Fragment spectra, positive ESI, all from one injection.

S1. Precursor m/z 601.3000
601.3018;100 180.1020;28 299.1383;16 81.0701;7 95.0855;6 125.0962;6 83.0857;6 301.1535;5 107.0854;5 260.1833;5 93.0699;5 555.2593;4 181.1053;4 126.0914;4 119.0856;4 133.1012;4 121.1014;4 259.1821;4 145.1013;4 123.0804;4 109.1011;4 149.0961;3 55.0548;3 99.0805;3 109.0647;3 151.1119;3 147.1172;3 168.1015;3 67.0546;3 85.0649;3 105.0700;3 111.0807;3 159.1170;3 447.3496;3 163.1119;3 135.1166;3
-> Mass differences fit C2H6O to 555.2593. Low-mass fragments fit 159.1170 C12H15+, 147.1172 C11H15+, 145.1013 C11H13+, 119.0856 C9H11+, 109.1011 C8H13+, 107.0854 C8H11+, 105.0700 C8H9+, 95.0855 C7H11+, 93.0699 C7H9+, 83.0857 C6H11+, 81.0701 C6H9+, 67.0546 C5H7+, 55.0548 C4H7+. No formula scored well. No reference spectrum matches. RT 255 s.

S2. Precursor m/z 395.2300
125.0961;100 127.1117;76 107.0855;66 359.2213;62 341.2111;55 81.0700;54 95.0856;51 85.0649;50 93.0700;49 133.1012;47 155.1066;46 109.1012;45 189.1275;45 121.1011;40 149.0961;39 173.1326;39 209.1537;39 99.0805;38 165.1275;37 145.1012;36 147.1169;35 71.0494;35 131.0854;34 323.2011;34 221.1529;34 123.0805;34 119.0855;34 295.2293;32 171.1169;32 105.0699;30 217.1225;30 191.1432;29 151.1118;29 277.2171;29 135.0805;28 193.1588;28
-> Low-mass fragments fit 173.1326 C13H17+, 171.1169 C13H15+, 147.1169 C11H15+, 145.1012 C11H13+, 131.0854 C10H11+, 119.0855 C9H11+, 109.1012 C8H13+, 107.0855 C8H11+, 105.0699 C8H9+, 95.0856 C7H11+, 93.0700 C7H9+, 81.0700 C6H9+. Ranked ion formulas (unconfirmed): C18H35O9+, score 0.09. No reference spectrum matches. RT 246 s.

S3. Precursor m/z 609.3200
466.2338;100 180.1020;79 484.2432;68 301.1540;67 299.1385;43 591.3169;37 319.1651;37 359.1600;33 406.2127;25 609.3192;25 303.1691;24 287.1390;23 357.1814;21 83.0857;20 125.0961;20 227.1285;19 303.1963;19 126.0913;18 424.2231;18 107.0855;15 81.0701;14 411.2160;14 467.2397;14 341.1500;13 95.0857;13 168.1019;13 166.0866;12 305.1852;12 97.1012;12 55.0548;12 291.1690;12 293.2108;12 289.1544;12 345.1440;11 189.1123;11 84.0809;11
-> Low-mass fragments fit 107.0855 C8H11+, 97.1012 C7H13+, 95.0857 C7H11+, 84.0809 C5H10N+, 83.0857 C6H11+, 81.0701 C6H9+, 55.0548 C4H7+. No formula scored well. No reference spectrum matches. RT 249 s.

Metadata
Species: Homo sapiens
Acquired on: Q Exactive
Preparation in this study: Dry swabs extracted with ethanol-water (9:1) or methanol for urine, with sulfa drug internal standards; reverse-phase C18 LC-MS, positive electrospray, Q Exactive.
Material: feces
Method: C18 positive ESI, Q Exactive
Clinical group: healthy
Extract: ethanol-water (9:1)
Title: Amerindians UrbanizationGradient
